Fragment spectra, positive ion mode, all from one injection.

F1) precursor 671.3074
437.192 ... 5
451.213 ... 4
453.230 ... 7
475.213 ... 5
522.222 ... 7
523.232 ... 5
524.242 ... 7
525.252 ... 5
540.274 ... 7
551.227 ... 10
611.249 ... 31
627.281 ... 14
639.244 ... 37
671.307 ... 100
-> Precursor loses C6H10O4 to 525.252. Energy setting: 27.5.

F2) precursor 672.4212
57.071 ... 11 C4H9+
67.055 ... 25 C5H7+
71.074 ... 9
71.086 ... 7 C5H11+
81.071 ... 9 C6H9+
83.086 ... 5 C6H11+
86.097 ... 55 C5H12N+
95.086 ... 8 C7H11+
109.102 ... 17 C8H13+
146.982 ... 41 C2H5NaO4P+
489.355 ... 50 C28H50NaO5+
613.348 ... 100 C30H55NaO9P+ loss of C3H9N
655.318 ... 8
672.422 ... 55 C33H64NNaO9P+ precursor
-> Likely formula C33H64NO9P ([M+Na]+, ion C33H64NNaO9P+). Class: Glycerophospholipids. (p = 0.97). Energy setting: 27.5.

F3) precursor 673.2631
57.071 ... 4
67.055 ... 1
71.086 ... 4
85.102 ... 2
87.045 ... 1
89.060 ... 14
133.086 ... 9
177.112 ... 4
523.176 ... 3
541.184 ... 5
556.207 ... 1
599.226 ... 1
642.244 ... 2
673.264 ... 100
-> Fragments with one fitting formula: 133.086 C6H13O3+, 89.060 C4H9O2+, 87.045 C4H7O2+, 85.102 C6H13+. Possible markers: 133.086 (polyethylene glycol unit), 89.060 (polyethylene glycol unit). Ranked ion formulas (unconfirmed): C31H46O14P+ 0.08. Energy setting: 27.5.

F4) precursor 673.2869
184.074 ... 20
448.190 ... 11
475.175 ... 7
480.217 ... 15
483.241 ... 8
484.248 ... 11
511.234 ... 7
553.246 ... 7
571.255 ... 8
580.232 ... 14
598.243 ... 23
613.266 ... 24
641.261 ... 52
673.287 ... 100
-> No annotation. Energy setting: 27.5.

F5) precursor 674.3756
67.055 ... 21 C5H7+
79.055 ... 18 C6H7+
81.034 ... 73 C5H5O+
81.071 ... 21 C6H9+
83.086 ... 22 C6H11+
91.055 ... 22 C7H7+
95.050 ... 23 C6H7O+
105.071 ... 20 C8H9+
149.024 ... 25 C8H5O3+
193.122 ... 31 C12H17O2+
211.133 ... 18 C12H19O3+
267.159 ... 100 C15H23O4+
459.274 ... 53
477.285 ... 46 C27H41O7+
-> Likely formula C33H52O13 ([M+NH4]+, ion C33H56NO13+). (p = 0.90). Energy setting: 27.5.

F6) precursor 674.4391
60.082 ... 6 C3H10N+
71.074 ... 3
86.097 ... 29 C5H12N+
98.985 ... 3
125.000 ... 19 C2H6O4P+
184.073 ... 100 C5H15NO4P+
674.439 ... 7 C35H65NO9P+ precursor
-> Tentative composition C35H65NO9P+. Class: Glycerophospholipids. (p = 0.90). Energy setting: 27.5.

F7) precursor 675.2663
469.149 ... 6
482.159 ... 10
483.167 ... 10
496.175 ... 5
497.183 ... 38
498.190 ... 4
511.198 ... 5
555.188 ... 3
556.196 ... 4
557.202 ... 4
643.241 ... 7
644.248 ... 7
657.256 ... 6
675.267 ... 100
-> Precursor loses H2O to 657.256, CH4O to 643.241. Ranked ion formulas (unconfirmed): C35H39N4O10+ 0.41. Energy setting: 27.5.

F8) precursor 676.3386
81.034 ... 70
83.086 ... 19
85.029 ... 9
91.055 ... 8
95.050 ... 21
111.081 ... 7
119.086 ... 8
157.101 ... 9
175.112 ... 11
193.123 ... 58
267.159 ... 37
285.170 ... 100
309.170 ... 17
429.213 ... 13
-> Ranked ion formulas (unconfirmed): C28H54NO17+ 0.85; C41H46N3O6+ 0.11. If C28H54NO17+: assigned ions: 285.170 C15H25O5+, 267.159 C15H23O4+, 193.123 C12H17O2+, 175.112 C12H15O+, 157.101 C12H13+, 119.086 C9H11+, 111.081 C7H11O+, 95.050 C6H7O+, 91.055 C7H7+, 85.029 C4H5O2+, 83.086 C6H11+, 81.034 C5H5O+. Energy setting: 27.5.

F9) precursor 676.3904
67.055 ... 46 C5H7+
79.055 ... 37 C6H7+
81.034 ... 36 C5H5O+
81.071 ... 61 C6H9+
91.055 ... 27 C7H7+
93.071 ... 40 C7H9+
95.050 ... 21 C6H7O+
107.086 ... 23 C8H11+
193.123 ... 21 C12H17O2+
211.133 ... 30 C12H19O3+
269.175 ... 78 C15H25O4+
285.169 ... 27
461.290 ... 43
479.301 ... 100 C27H43O7+
-> Likely formula C33H54O13 ([M+NH4]+, ion C33H58NO13+). (p = 0.83). Energy setting: 27.5.

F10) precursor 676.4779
67.055 ... 90 C5H7+
79.055 ... 72 C6H7+
81.071 ... 92 C6H9+
91.055 ... 100 C7H7+
93.071 ... 79 C7H9+
95.086 ... 55 C7H11+
105.070 ... 96 C8H9+
107.086 ... 53 C8H11+
109.102 ... 52 C8H13+
119.086 ... 61 C9H11+
133.101 ... 90 C10H13+
136.062 ... 87
253.144 ... 59 C14H21O4+
333.242 ... 43
-> Tentative composition C39H66NO8+. (p = 0.67). Energy setting: 27.5.

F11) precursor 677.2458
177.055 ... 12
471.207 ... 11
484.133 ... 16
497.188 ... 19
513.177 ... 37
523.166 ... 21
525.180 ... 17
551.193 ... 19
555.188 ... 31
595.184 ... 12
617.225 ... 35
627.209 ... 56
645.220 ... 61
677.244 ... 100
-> Precursor loses CH4O to 645.220. Ranked ion formulas (unconfirmed): C34H37N4O11+ 0.32. Energy setting: 27.5.

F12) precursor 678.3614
60.082 ... 6 C3H10N+
71.074 ... 3
86.097 ... 33 C5H12N+
98.985 ... 3
104.107 ... 2
125.000 ... 22 C2H6O4P+
184.073 ... 100 C5H15NO4P+
678.361 ... 14 C32H57NO12P+ precursor
-> Tentative composition C32H57NO12P+. (p = 0.66). Energy setting: 27.5.

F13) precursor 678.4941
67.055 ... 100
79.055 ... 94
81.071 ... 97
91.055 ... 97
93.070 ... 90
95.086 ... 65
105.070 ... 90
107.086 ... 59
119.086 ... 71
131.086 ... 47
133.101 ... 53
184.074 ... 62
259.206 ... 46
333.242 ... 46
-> Fragments with one fitting formula: 133.101 C10H13+, 131.086 C10H11+, 119.086 C9H11+, 107.086 C8H11+, 105.070 C8H9+, 95.086 C7H11+, 93.070 C7H9+, 91.055 C7H7+, 81.071 C6H9+, 79.055 C6H7+. Possible markers: 91.055 (benzyl or tropylium). Energy setting: 27.5.

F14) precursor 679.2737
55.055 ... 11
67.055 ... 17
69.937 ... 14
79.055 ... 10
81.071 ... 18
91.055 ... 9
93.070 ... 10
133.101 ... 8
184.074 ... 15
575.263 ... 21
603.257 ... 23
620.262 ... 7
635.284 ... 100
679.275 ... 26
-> Fragments with one fitting formula: 133.101 C10H13+, 93.070 C7H9+, 91.055 C7H7+, 81.071 C6H9+, 79.055 C6H7+. Energy setting: 27.5.

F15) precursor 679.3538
69.071 ... 67 C5H9+
81.071 ... 61 C6H9+
85.029 ... 49 C4H5O2+
93.071 ... 77 C7H9+
95.086 ... 53 C7H11+
97.102 ... 53 C7H13+
103.039 ... 61 C4H7O3+
121.102 ... 86 C9H13+
127.039 ... 76 C6H7O3+
139.112 ... 54 C9H15O+
293.211 ... 54 C18H29O3+
301.216 ... 54
319.227 ... 100
337.237 ... 90
-> The ion is C32H55O15+. (p = 0.92). Energy setting: 27.5.

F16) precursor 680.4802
57.071 ... 49 C4H9+
67.055 ... 5 C5H7+
81.071 ... 6 C6H9+
91.055 ... 6 C7H7+
95.086 ... 5 C7H11+
147.116 ... 5
251.047 ... 14 C12H12O4P+
327.078 ... 100
383.141 ... 54 C22H24O4P+
439.204 ... 85 C26H32O4P+
495.266 ... 70 C30H40O4P+
551.328 ... 41
607.391 ... 92 C38H56O4P+ loss of C4H11N
663.454 ... 87 C42H64O4P+ loss of NH3
-> Tentative composition C42H67NO4P+. Class: Organic phosphoric acids and derivatives. (p = 0.81). Energy setting: 27.5.

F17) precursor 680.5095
55.055 ... 33 C4H7+
67.055 ... 100 C5H7+
69.071 ... 32 C5H9+
79.055 ... 59 C6H7+
81.071 ... 95 C6H9+
91.055 ... 55 C7H7+
93.070 ... 69 C7H9+
95.086 ... 51 C7H11+
105.070 ... 38 C8H9+
107.086 ... 39 C8H11+
109.102 ... 39 C8H13+
119.086 ... 32 C9H11+
335.258 ... 70
529.389 ... 32
-> Tentative composition C39H70NO8+. Energy setting: 27.5.

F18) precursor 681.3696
69.071 ... 47 C5H9+
81.071 ... 87 C6H9+
85.029 ... 42 C4H5O2+
93.071 ... 51 C7H9+
95.086 ... 63 C7H11+
103.040 ... 46 C4H7O3+
107.086 ... 41 C8H11+
109.102 ... 48 C8H13+
121.102 ... 43 C9H13+
123.117 ... 69 C9H15+
127.039 ... 55 C6H7O3+
147.044 ... 74 C9H7O2+
303.232 ... 100 C20H31O2+
321.243 ... 65 C20H33O3+
-> Tentative composition C32H57O15+. (p = 0.61). Energy setting: 27.5.

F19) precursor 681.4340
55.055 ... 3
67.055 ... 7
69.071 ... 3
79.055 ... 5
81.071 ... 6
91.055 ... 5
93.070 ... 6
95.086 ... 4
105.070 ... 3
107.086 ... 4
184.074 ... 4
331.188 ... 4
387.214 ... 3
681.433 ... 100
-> Fragments with one fitting formula: 107.086 C8H11+, 105.070 C8H9+, 95.086 C7H11+, 93.070 C7H9+, 91.055 C7H7+, 81.071 C6H9+, 79.055 C6H7+. Possible markers: 91.055 (benzyl or tropylium). Energy setting: 27.5.

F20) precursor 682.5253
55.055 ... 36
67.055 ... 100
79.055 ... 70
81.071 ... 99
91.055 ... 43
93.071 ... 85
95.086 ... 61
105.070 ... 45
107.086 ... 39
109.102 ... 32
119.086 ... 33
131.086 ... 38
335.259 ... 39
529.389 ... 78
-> Fragments with one fitting formula: 131.086 C10H11+, 119.086 C9H11+, 109.102 C8H13+, 107.086 C8H11+, 105.070 C8H9+, 95.086 C7H11+, 93.071 C7H9+, 91.055 C7H7+, 81.071 C6H9+, 79.055 C6H7+. Possible markers: 91.055 (benzyl or tropylium). Energy setting: 27.5.

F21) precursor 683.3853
69.071 ... 36 C5H9+
81.071 ... 100 C6H9+
85.029 ... 29 C4H5O2+
93.071 ... 36 C7H9+
95.086 ... 82 C7H11+
107.086 ... 43 C8H11+
109.102 ... 31 C8H13+
121.102 ... 30 C9H13+
123.117 ... 67 C9H15+
127.039 ... 45 C6H7O3+
137.133 ... 32 C10H17+
149.133 ... 52 C11H17+
305.248 ... 83
323.258 ... 65 C20H35O3+
-> Tentative composition C32H59O15+. (p = 0.63). Energy setting: 27.5.

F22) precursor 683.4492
67.055 ... 2 C5H7+
69.071 ... 1 C5H9+
79.055 ... 2 C6H7+
81.071 ... 2 C6H9+
91.055 ... 2 C7H7+
93.070 ... 2 C7H9+
95.086 ... 1 C7H11+
105.070 ... 1 C8H9+
107.086 ... 1 C8H11+
333.204 ... 7 C18H30NaO4+
389.230 ... 3
651.282 ... 9
652.284 ... 1
683.449 ... 100 C39H64NaO8+ precursor
-> Likely formula C39H64O8 ([M+Na]+, ion C39H64NaO8+). (p = 0.89). Energy setting: 27.5.

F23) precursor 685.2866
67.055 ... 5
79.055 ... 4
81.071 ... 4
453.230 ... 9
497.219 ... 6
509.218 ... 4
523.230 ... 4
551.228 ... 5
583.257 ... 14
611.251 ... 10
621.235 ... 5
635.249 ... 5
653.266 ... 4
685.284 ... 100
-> Fragments with one fitting formula: 79.055 C6H7+, 67.055 C5H7+. Energy setting: 27.5.

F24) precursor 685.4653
67.055 ... 4 C5H7+
69.071 ... 1 C5H9+
79.055 ... 2 C6H7+
81.071 ... 4 C6H9+
91.055 ... 1 C7H7+
93.071 ... 2 C7H9+
95.086 ... 3 C7H11+
107.086 ... 1 C8H11+
109.102 ... 2 C8H13+
267.160 ... 1 C15H23O4+
313.274 ... 2 C19H37O3+
351.214 ... 6
407.241 ... 3 C21H36NaO6+
685.464 ... 100 C39H66NaO8+ precursor
-> Likely formula C39H66O8 ([M+Na]+, ion C39H66NaO8+). (p = 0.74). Energy setting: 27.5.

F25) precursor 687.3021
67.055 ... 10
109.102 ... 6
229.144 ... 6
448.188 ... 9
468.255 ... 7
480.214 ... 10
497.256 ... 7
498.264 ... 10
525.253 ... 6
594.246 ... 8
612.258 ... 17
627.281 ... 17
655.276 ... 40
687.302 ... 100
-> Fragments with one fitting formula: 109.102 C8H13+. Energy setting: 27.5.

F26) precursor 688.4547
60.082 ... 6 C3H10N+
71.074 ... 3
86.097 ... 29 C5H12N+
98.985 ... 3
125.000 ... 18 C2H6O4P+
184.074 ... 100 C5H15NO4P+
688.455 ... 5 C36H67NO9P+ precursor
-> Tentative composition C36H67NO9P+. Class: Glycerophospholipids. (p = 0.88). Energy setting: 27.5.

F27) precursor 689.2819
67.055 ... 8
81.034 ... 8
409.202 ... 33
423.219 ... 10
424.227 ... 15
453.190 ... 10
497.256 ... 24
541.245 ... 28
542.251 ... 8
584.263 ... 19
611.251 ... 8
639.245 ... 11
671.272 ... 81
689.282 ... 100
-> Fragments with one fitting formula: 81.034 C5H5O+. Ranked ion formulas (unconfirmed): C36H41N4O10+ 0.35. Energy setting: 27.5.

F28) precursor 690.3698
79.055 ... 24 C6H7+
81.034 ... 32 C5H5O+
93.070 ... 29 C7H9+
95.086 ... 27 C7H11+
135.117 ... 33 C10H15+
145.029 ... 50 C9H5O2+
163.112 ... 49 C11H15O+
177.055 ... 100 C10H9O3+
211.133 ... 27 C12H19O3+
227.128 ... 50 C12H19O4+
283.154 ... 57 C15H23O5+
285.170 ... 47 C15H25O5+
475.269 ... 30
493.280 ... 96 C27H41O8+
-> A weak lead: MGDG 24:5;O4, C33H52O14, [M+NH4]+. (p = 0.50). Energy setting: 27.5.

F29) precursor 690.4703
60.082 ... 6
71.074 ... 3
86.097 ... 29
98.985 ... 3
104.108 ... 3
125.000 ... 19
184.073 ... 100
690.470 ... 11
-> Ranked ion formulas (unconfirmed): C36H69NO9P+ 0.70. The first would be C36H68NO9P as [M+H]+. If C36H69NO9P+: peaks explained: 184.073 C5H15NO4P+, 125.000 C2H6O4P+, 86.097 C5H12N+, 60.082 C3H10N+. Energy setting: 27.5.

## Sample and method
Species named by the depositors: Canna indica
Acquired on: Q Exactive
Project: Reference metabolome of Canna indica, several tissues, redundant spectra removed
